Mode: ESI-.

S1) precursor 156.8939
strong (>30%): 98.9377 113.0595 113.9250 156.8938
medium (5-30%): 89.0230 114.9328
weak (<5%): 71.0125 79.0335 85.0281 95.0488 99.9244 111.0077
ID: Likely inorganic or metal-containing ion. The spectrum may be mixed. Eluted at 30.5 min. CE 21.5.

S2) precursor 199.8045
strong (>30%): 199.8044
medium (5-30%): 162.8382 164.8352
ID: Likely inorganic or metal-containing ion. A better scan would help confirm this. Eluted at 30.5 min. CE 21.5.

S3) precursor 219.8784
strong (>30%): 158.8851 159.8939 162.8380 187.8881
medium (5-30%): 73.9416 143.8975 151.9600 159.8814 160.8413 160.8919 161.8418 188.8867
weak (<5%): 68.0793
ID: Likely inorganic or metal-containing ion. Eluted at 30.4 min. CE 21.5.

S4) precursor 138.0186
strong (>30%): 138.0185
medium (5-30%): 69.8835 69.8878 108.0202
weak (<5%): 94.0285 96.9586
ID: Likely inorganic or metal-containing ion. Eluted at 30.5 min. CE 21.5.

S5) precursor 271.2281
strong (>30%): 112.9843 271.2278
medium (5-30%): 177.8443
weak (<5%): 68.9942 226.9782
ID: Best ion formula, uncertain: C16H31O3-. A better scan would help confirm this. Some main peaks are unassigned, so the spectrum may be mixed. The spectrum may be mixed. Eluted at 30.5 min. CE 21.5.

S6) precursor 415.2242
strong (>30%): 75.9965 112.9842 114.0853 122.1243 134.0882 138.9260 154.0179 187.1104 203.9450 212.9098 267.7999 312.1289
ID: Best ion formula, uncertain: C23H31N2O5-. A better scan would help confirm this. Some main peaks are unassigned, so the spectrum may be mixed. Eluted at 30.6 min. CE 21.5.

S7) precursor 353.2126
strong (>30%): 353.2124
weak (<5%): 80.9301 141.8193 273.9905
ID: Best ion formula, uncertain: C23H29O3-. A better scan would help confirm this. Eluted at 30.5 min. CE 21.5.

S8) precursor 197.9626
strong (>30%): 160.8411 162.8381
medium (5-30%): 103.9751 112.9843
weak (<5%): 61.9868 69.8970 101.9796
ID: Likely inorganic or metal-containing ion. The spectrum may be mixed. Eluted at 30.5 min. CE 21.5.

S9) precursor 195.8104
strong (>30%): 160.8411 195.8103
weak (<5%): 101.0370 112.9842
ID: Likely inorganic or metal-containing ion. Eluted at 30.5 min. CE 21.5.

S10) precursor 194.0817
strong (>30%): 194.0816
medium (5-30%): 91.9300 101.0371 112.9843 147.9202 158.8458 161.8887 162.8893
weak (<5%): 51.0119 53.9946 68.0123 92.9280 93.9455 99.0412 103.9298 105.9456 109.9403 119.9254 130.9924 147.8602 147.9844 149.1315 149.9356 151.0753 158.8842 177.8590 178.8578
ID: Likely inorganic or metal-containing ion. The spectrum may be mixed. Eluted at 30.5 min. CE 21.5.

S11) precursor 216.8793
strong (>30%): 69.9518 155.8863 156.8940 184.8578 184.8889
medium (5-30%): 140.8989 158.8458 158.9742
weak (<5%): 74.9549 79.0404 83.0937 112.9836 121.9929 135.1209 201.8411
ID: Likely inorganic or metal-containing ion. Eluted at 30.5 min. CE 21.5.

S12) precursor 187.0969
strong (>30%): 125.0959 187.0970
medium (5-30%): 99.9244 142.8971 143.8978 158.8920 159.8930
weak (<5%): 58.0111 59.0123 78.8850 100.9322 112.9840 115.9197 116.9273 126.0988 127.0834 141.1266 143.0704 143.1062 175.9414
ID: Likely inorganic or metal-containing ion. A better scan would help confirm this. Eluted at 30.5 min. CE 21.5.

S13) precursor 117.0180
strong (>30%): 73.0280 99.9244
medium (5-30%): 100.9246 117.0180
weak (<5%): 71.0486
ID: Likely inorganic or metal-containing ion. The spectrum may be mixed. Eluted at 30.6 min. CE 21.5.

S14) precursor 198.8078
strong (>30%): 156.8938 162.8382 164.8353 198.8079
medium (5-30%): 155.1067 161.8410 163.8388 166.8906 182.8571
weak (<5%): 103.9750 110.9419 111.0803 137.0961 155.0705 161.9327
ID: Likely inorganic or metal-containing ion. The spectrum may be mixed. Eluted at 30.4 min. CE 21.5.

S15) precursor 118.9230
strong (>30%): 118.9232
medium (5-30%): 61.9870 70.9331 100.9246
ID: Likely inorganic or metal-containing ion. A better scan would help confirm this. The spectrum may be mixed. Eluted at 30.5 min. CE 21.5.

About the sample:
Species: Solanum lycopersicum
MS platform: Thermo Q Exactive Plus Orbitrap
Treatment: hypoxia (48 h waterlogging)
Method: C30 reversed phase, negative mode
Material: roots
Extract: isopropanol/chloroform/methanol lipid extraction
Strain: Moneymaker
Dataset: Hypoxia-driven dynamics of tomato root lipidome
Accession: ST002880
